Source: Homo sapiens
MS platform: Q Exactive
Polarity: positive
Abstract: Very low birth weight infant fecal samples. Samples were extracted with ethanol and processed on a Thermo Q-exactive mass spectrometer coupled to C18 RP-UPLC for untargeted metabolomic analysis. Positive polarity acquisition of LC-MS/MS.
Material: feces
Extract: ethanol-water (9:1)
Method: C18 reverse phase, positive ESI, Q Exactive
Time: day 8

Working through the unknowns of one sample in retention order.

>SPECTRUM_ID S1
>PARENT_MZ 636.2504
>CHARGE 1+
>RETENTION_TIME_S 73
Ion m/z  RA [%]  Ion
75.0444  34  C3H7O2+
85.0284  13  C4H5O2+
120.0809  21  C8H10N+
166.0865  23  C9H12NO2+
178.0863  11  C10H12NO2+
264.1230  19  C14H18NO4+
292.1180  31  C15H18NO5+
310.1282  100  C15H20NO6+
311.1327  15
472.1826  20  C21H30NO11+
//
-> C27H42NO16+; most likely C27H41NO16 as [M+H]+. No structure assigned. Class: Organooxygen compounds.

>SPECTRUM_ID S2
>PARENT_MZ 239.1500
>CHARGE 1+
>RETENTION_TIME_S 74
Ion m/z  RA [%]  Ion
59.0496  6  C3H7O+
73.0287  13  C3H5O2+
89.0599  100  C4H9O2+
105.0337  14  C7H5O+
133.0860  40  C6H13O3+
163.0755  12
177.1127  5  C8H17O4+ (loss of C2H6O2)
195.1231  22  C8H19O5+ (loss of C2H4O)
221.0813  5
239.1469  9  C10H23O6+ precursor
//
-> Tentative composition C10H23O6+. May be an in-source fragment.

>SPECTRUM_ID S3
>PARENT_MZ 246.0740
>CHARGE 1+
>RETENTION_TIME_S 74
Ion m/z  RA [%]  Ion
109.0650  18  C7H9O+
109.0764  22
115.0369  18  C3H8NaO3+
121.0650  100  C8H9O+
124.0871  45
127.0867  40
137.0599  34  C8H9O2+
198.9892  43
229.1329  37
246.0742  52  C11H13NNaO4+ precursor
//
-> Tentative composition C11H13NNaO4+.
Structure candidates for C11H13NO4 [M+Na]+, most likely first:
Mephenoxalone, COc1ccccc1OCC1CNC(=O)O1 (35%)
4-(4-methoxyanilino)-4-oxobutanoic acid, COc1ccc(NC(=O)CCC(=O)O)cc1 (9%)
none of these (56%)

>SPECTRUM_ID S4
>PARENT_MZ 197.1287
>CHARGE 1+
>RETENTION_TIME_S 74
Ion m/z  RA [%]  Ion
73.0288  5  C3H5O2+
83.0606  15  C4H7N2+
93.0700  2  C7H9+
99.0441  2  C5H7O2+ (loss of C5H10N2)
136.0757  4  C8H10NO+ (loss of C2H7NO)
137.0599  3  C8H9O2+ (loss of C2H8N2)
150.0915  8  C9H12NO+ (loss of CH5NO)
174.9853  2
178.0863  5
197.1286  100  C10H17N2O2+ precursor
//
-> C10H17N2O2+; most likely C10H16N2O2 as [M+H]+. No structure assigned.

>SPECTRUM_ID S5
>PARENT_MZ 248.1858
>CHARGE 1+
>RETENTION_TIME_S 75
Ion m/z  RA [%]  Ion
70.0655  87
85.0650  64  C5H9O+
86.0967  28
121.0649  48  C8H9O+
121.1012  25  C9H13+
125.0963  31  C8H13O+
137.0597  30
167.1068  100  C10H15O2+ (loss of C2H11NO2)
185.1175  32  C10H17O3+ (loss of C2H9NO)
195.1016  42
//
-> Tentative composition C12H26NO4+.

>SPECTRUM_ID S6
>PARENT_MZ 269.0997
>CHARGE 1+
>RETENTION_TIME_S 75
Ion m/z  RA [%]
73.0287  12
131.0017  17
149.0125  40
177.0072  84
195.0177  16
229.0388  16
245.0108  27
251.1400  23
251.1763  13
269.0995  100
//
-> Reads as calcium adduct ion (CaC11H21N2OS+).

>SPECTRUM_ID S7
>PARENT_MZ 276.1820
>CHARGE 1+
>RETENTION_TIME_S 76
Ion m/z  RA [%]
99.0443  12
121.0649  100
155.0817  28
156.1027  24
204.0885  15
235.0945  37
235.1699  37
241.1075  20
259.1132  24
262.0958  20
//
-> By mass alone: 156.1027 C8H14NO2+.

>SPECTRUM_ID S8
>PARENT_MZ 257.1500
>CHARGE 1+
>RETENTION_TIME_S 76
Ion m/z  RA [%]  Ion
89.0598  33  C4H9O2+
111.0443  9  C6H7O2+
133.0861  23  C6H13O3+
140.0683  32
181.1337  22  C10H17N2O+ (loss of C2H4O3)
193.1340  13  C11H17N2O+ (loss of CH2O2 + H2O)
211.1443  42  C11H19N2O2+ (loss of CH2O2)
239.1253  21
239.1484  19
257.1500  100  C12H21N2O4+ precursor
//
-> Tentative composition C12H21N2O4+. Class: Carboxylic acids and derivatives.

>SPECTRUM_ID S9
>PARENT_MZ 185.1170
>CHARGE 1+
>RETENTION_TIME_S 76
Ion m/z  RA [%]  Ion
84.9599  84
85.0650  100  C5H9O+
107.0856  53  C8H11+ (loss of C2H6O3)
109.0649  79  C7H9O+ (loss of C3H8O2)
121.1013  27  C9H13+ (loss of CH2O2 + H2O)
125.0598  33  C7H9O2+ (loss of C3H8O)
125.0962  46  C8H13O+ (loss of C2H4O2)
126.0550  54
149.0963  38  C10H13O+ (loss of 2 H2O)
167.1068  62  C10H15O2+ (loss of H2O)
//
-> C10H17O3+; most likely C10H16O3 as [M+H]+. No structure assigned.

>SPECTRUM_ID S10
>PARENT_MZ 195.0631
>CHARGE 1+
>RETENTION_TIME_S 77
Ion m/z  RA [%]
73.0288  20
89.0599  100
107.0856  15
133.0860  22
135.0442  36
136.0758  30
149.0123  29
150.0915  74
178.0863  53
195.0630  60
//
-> Tentative composition C8H12NaO4+.

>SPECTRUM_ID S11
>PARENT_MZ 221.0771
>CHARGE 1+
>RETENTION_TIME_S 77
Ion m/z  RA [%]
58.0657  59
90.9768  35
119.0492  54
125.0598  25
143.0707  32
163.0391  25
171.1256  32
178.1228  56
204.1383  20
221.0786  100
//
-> Tentative composition C10H14NaO4+. This scan alone may not settle the call.

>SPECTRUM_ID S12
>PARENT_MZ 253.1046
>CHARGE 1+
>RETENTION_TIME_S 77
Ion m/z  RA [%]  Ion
87.0442  24  C4H7O2+
104.1071  5
131.0703  5  C6H11O3+
185.0484  3
193.0840  5  C9H14NaO3+ (loss of C2H4O2)
219.1234  4
229.0385  10
235.1461  4
247.0491  4
253.1046  100  C11H18NaO5+ precursor
//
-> C11H18NaO5+; most likely C11H18O5 as [M+Na]+. No structure assigned. This scan alone may not settle the call.

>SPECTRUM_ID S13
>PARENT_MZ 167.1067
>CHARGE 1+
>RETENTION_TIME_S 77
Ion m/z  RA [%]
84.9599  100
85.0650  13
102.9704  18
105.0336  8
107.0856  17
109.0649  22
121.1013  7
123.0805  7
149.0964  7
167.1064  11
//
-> C10H15O2+; most likely C10H14O2 as [M+H]+. No structure assigned. Some main peaks are unassigned, so the spectrum may be mixed.

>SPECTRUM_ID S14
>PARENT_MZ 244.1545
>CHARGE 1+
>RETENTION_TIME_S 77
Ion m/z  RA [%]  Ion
85.0286  44  C4H5O2+
121.0649  18  C8H9O+
137.0599  17
140.0469  59  C7H8O3+•
155.0704  100  C8H11O3+ (loss of C4H11NO)
165.0547  20
181.0497  64
193.0496  28
207.0656  22
225.0761  19
//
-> C12H22NO4+; most likely C12H18O4 as [M+NH4]+. No structure assigned.

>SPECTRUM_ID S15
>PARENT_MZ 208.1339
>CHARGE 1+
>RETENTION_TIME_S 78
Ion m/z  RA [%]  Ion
84.9599  30
109.0651  13  C7H9O+ (loss of C5H9NO)
143.9972  12
149.0599  18  C9H9O2+ (loss of C3H9N)
149.0964  17  C10H13O+ (loss of C2H5NO)
155.1068  29  C9H15O2+ (loss of C3H3N)
162.0912  22  C10H12NO+ (loss of C2H6O)
180.1020  52  C10H14NO2+ (loss of C2H4)
190.1225  15  C12H16NO+ (loss of H2O)
208.1334  100  C12H18NO2+ precursor
//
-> Tentative composition C12H18NO2+.

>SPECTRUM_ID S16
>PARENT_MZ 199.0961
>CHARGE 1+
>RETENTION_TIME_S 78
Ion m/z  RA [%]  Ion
74.0968  36
93.0700  31  C7H9+
95.0492  100  C6H7O+
128.9509  71
135.0806  33  C9H11O+ (loss of CH2O2 + H2O)
140.0469  43  C7H8O3+•
146.9614  44
153.0910  45  C9H13O2+ (loss of CH2O2)
163.0756  29  C10H11O2+ (loss of 2 H2O)
181.0861  84  C10H13O3+ (loss of H2O)
//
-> Tentative composition C10H15O4+.

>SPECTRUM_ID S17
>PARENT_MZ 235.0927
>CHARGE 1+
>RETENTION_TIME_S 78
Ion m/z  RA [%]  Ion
124.0756  60
137.0600  27  C8H9O2+ (loss of C3H7NaO2)
153.0911  28  C9H13O2+ (loss of C2H3NaO2)
155.1068  78  C9H15O2+ (loss of C2HNaO2)
181.0863  35  C10H13O3+ (loss of CH3NaO)
195.0631  42  C8H12NaO4+ (loss of C3H4)
199.0965  32  C10H15O4+ (loss of CHNa)
201.0757  27
217.0969  91
235.0944  100  C11H16NaO4+ precursor
//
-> Tentative composition C11H16NaO4+.

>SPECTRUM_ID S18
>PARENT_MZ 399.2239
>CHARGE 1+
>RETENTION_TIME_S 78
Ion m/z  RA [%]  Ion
71.0859  11  C5H11+
73.0287  72  C3H5O2+
89.0598  67  C4H9O2+
111.0442  4
129.0541  12  C6H9O3+
133.0861  41  C6H13O3+
140.0683  100
147.0655  4  C6H11O4+
232.9641  11
260.9597  13
//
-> C17H35O10+; most likely C17H34O10 as [M+H]+. No structure assigned. This scan alone may not settle the call.
Structure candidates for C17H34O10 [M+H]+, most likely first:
O=COCCOCCOCCOCCOCCOCCOCCOCCO (in silico) (13%)
O=C(O)CCOCCOCCOCCOCCOCCOCCOCCO (12%)
none of these (75%)

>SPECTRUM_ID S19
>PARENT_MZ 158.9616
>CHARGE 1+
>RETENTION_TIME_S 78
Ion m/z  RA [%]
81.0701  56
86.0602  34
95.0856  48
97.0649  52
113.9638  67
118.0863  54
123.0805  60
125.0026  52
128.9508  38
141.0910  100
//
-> Reads as iron adduct ion (FeC3H5NO3+).

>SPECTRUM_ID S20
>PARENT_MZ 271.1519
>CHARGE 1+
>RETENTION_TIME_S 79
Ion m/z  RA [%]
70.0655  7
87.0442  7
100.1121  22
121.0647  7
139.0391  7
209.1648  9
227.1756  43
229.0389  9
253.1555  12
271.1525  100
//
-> By mass alone: 100.1121 C6H14N+, 87.0442 C4H7O2+, 70.0655 C4H8N+. Possible markers: 70.0655 (proline immonium).

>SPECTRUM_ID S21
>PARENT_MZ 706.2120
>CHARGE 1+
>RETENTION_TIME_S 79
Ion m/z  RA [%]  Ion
123.0444  6  C7H7O2+
139.0391  100  C7H7O3+
163.0391  6  C9H7O3+
259.0603  23  C14H11O5+
283.0603  19  C16H11O5+
287.0558  31  C15H11O6+
299.0540  17  C16H11O6+
301.0708  9  C16H13O6+
421.0916  8  C23H17O8+
439.1019  8  C23H19O9+
//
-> Tentative composition C36H36NO14+.

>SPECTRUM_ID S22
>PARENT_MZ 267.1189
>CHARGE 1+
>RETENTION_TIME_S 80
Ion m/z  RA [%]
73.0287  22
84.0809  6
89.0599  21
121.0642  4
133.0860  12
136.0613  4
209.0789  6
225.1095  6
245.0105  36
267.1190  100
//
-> Losses from the precursor: C2H2O to 225.1095. By mass alone: 89.0599 C4H9O2+, 73.0287 C3H5O2+. Possible markers: 89.0599 (polyethylene glycol unit).

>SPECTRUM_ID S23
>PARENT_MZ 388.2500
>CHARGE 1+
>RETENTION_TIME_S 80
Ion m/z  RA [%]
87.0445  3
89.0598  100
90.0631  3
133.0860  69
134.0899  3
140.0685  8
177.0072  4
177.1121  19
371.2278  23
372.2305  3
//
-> By mass alone: 89.0598 C4H9O2+. Possible markers: 89.0598 (polyethylene glycol unit). Formula candidates: C20H38NO4S+, score 0.19.

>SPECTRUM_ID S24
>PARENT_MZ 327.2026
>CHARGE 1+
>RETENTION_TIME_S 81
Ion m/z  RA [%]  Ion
73.0287  11  C3H5O2+
87.0443  6  C4H7O2+
89.0599  100  C4H9O2+
133.0860  57  C6H13O3+
148.1122  13
177.1124  12  C8H17O4+
233.0363  7
261.0309  7
283.1748  15  C12H27O7+ (loss of C2H4O)
308.0267  9
//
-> [M+H]+ of C14H30O8; best candidate, uncertain: heptaethylene glycol, OCCOCCOCCOCCOCCOCCOCCO. Class: Organooxygen compounds.
Structure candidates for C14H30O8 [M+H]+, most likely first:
heptaethylene glycol, OCCOCCOCCOCCOCCOCCOCCO (57%)
none of these (43%)

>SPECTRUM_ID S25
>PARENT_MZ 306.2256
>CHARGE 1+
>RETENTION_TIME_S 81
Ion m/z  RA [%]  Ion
87.0441  30  C4H7O2+
95.0492  50  C6H7O+
99.0442  14  C5H7O2+
121.0648  25  C8H9O+
123.0804  12  C8H11O+
149.0960  24  C10H13O+
153.0911  100  C9H13O2+
207.1377  25  C13H19O2+ (loss of C2H13NO3)
225.1480  38  C13H21O3+ (loss of C2H11NO2)
243.1591  16  C13H23O4+ (loss of C2H9NO)
//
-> Tentative composition C15H32NO5+.

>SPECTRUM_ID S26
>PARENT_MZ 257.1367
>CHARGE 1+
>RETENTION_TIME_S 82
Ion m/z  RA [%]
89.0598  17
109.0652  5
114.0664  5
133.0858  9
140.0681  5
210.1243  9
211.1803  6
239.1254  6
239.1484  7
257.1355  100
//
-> Losses from the precursor: H2O to 239.1254. By mass alone: 89.0598 C4H9O2+. Possible markers: 89.0598 (polyethylene glycol unit).

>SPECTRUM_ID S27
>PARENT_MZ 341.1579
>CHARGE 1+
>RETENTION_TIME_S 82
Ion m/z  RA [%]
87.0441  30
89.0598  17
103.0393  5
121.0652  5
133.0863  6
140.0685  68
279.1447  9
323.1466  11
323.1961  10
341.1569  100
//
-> Losses from the precursor: H2O to 323.1466. By mass alone: 103.0393 C4H7O3+, 89.0598 C4H9O2+, 87.0441 C4H7O2+. Possible markers: 89.0598 (polyethylene glycol unit).

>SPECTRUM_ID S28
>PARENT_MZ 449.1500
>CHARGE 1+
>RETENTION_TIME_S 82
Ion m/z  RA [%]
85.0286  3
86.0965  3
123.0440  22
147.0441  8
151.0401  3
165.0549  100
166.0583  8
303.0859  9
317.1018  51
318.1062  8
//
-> Formula candidates: C20H25N4O6S+, score 0.11.

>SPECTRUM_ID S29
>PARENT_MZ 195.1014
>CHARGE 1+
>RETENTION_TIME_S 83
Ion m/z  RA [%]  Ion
58.0657  12
73.0288  18  C3H5O2+
89.0598  100
107.0856  13  C8H11+ (loss of C3H4O3)
133.0860  21
135.0442  28  C8H7O2+ (loss of C3H8O)
149.0123  22
149.0965  16  C10H13O+ (loss of CH2O2)
177.1389  24
195.1008  29  C11H15O3+ precursor
//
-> C11H15O3+; most likely C11H14O3 as [M+H]+. No structure assigned.

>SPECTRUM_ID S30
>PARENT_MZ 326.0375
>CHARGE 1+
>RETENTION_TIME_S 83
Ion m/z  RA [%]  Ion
89.0598  93
133.0860  47
232.0285  11  C9H6N5OS+ (loss of C2H6O2S)
233.0368  46
246.0446  15  C10H8N5OS+ (loss of CH4O2S)
260.0234  19  C10H6N5O2S+ (loss of CH6OS)
261.0312  41  C10H7N5O2S+•
308.0265  66  C11H10N5O2S2+ (loss of H2O)
309.0295  12
326.0375  100  C11H12N5O3S2+ precursor
//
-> The ion is C11H12N5O3S2+.

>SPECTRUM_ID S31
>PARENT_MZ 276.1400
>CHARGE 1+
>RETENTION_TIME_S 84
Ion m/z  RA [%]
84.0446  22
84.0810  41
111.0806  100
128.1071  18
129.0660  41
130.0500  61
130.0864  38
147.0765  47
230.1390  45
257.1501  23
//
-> By mass alone: 84.0810 C5H10N+, 84.0446 C4H6NO+. Possible markers: 84.0810 (lysine or pipecolate immonium), 84.0446 (glutamate or glutamine fragment).

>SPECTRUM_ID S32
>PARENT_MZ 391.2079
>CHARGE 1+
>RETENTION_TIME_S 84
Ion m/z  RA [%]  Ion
57.0705  11  C4H9+
71.0859  15  C5H11+
149.0235  100  C8H5O3+
150.0268  7
151.0392  18  C8H7O3+
167.0342  11  C8H7O4+
230.1385  12  C11H20NO4+
303.0857  29
307.1648  14  C16H23N2O4+ (loss of CH8O4)
355.1873  13  C17H27N2O6+ (loss of 2 H2O)
//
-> C17H31N2O8+; most likely C17H30N2O8 as [M+H]+. No structure assigned. Class: Carboxylic acids and derivatives. This scan alone may not settle the call.
Structure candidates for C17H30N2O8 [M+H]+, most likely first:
CC(C)CC(NCC(=O)C(O)C(O)C(O)CO)C(=O)N1CCCC1C(=O)O (in silico) (13%)
none of these (87%)

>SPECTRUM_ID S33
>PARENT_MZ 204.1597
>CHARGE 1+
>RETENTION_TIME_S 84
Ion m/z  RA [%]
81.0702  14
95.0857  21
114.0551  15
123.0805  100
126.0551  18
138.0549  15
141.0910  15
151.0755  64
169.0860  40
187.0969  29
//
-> C10H22NO3+; most likely C10H18O3 as [M+NH4]+. No structure assigned. Some main peaks are unassigned, so the spectrum may be mixed.

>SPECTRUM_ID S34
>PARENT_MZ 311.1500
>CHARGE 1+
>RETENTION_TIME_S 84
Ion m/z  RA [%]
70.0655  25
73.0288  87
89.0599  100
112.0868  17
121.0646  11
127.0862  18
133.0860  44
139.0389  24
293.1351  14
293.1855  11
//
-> By mass alone: 89.0599 C4H9O2+, 73.0288 C3H5O2+, 70.0655 C4H8N+. Possible markers: 89.0599 (polyethylene glycol unit), 70.0655 (proline immonium).
